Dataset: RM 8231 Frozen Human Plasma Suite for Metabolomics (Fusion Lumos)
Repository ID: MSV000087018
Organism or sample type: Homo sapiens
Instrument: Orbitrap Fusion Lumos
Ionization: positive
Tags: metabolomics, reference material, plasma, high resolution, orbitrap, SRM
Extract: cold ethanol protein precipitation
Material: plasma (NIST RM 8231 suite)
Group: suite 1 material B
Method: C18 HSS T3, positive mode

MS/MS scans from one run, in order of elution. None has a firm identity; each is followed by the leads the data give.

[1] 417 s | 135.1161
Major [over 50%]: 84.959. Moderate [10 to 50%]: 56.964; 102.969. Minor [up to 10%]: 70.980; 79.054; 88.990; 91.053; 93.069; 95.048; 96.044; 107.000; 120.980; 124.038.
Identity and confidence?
Ion formula probably C10H15+. Another ion of the same compound would help confirm this. Much of the strong signal is not assigned to this ion.

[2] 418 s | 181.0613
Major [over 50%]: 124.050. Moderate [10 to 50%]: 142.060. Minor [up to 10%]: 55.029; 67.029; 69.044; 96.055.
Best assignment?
Fragments with one fitting formula: 69.044 C3H5N2+, 55.029 C2H3N2+. Formula: undetermined. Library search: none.

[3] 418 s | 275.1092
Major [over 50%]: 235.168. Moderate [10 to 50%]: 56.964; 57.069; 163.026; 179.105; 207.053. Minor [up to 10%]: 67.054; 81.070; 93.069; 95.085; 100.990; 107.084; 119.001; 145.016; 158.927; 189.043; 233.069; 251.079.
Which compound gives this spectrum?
Likely calcium adduct ion: CaC10H23N2O2S+.

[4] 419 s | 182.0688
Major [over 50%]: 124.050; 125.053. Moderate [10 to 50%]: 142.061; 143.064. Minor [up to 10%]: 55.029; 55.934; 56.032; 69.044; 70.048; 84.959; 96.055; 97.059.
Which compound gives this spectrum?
Fragments with one fitting formula: 55.029 C2H3N2+. Formula: undetermined. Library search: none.

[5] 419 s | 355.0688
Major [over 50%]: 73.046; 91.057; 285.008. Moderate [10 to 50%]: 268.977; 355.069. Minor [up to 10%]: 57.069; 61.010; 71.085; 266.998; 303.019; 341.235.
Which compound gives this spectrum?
Likely siloxane background ion.

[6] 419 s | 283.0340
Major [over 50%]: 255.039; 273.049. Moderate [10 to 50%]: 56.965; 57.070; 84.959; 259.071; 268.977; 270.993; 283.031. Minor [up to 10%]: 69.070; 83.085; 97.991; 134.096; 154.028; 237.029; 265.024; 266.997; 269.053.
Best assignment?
Likely calcium adduct ion: CaC8H11N4O5+.

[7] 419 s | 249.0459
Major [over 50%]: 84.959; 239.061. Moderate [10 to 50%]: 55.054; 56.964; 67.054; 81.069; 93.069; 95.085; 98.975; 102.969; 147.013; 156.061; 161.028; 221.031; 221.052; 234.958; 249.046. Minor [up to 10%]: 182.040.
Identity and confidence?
Precursor loses CO to 221.052. Fragments with one fitting formula: 67.054 C5H7+, 55.054 C4H7+. Formula: undetermined. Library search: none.

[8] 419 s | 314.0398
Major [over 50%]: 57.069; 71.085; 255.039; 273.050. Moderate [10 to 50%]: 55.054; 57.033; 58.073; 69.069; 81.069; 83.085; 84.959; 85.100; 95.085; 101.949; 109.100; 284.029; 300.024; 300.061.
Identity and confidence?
Precursor loses CH2O to 284.029. Fragments with one fitting formula: 109.100 C8H13+, 95.085 C7H11+, 85.100 C6H13+, 83.085 C6H11+, 81.069 C6H9+, 71.085 C5H11+, 69.069 C5H9+, 57.069 C4H9+, 57.033 C3H5O+, 55.054 C4H7+. Formula: undetermined. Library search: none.

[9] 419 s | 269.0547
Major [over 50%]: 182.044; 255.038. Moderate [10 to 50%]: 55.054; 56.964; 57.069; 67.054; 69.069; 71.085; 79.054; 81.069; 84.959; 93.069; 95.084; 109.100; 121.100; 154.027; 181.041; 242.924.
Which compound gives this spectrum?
Fragments with one fitting formula: 121.100 C9H13+, 109.100 C8H13+, 95.084 C7H11+, 93.069 C7H9+, 81.069 C6H9+, 79.054 C6H7+, 69.069 C5H9+, 67.054 C5H7+, 57.069 C4H9+, 55.054 C4H7+. Formula: undetermined. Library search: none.

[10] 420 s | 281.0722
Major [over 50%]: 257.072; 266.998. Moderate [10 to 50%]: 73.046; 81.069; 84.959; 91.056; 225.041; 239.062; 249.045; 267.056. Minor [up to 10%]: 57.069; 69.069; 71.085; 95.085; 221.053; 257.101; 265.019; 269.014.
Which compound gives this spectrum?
Likely siloxane background ion. A better scan would help confirm this.

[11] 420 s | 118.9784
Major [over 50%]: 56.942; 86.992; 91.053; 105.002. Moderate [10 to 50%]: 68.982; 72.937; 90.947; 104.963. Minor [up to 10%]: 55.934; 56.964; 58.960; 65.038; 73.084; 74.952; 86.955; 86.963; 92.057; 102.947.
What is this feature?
Likely iron adduct ion: FeC2H7O2+.

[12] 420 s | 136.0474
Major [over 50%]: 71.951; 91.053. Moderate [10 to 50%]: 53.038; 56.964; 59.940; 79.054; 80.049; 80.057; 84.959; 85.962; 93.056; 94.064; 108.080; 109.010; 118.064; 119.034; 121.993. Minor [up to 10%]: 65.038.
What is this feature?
Ion formula C4H7N3NaO+; adduct and structure open. Another ion of the same compound would help confirm this. Much of the strong signal is not assigned to this ion.

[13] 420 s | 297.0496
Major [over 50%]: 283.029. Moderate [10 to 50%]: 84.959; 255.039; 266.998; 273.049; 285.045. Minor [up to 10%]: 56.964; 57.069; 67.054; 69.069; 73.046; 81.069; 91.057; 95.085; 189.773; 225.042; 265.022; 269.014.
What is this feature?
Precursor loses C2H2O to 255.039. Fragments with one fitting formula: 95.085 C7H11+, 81.069 C6H9+, 69.069 C5H9+, 57.069 C4H9+. Formula: undetermined. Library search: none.

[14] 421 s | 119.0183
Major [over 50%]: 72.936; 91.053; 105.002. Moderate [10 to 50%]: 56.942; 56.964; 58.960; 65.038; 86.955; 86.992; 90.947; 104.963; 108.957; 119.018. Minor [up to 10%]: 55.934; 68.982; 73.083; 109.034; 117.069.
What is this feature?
Likely magnesium adduct ion: MgC2H7O4+.

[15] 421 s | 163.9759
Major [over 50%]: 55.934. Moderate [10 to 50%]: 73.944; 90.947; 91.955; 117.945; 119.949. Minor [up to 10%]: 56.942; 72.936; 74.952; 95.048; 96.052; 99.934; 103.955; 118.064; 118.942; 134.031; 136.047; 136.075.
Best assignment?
Likely inorganic or metal-containing ion.
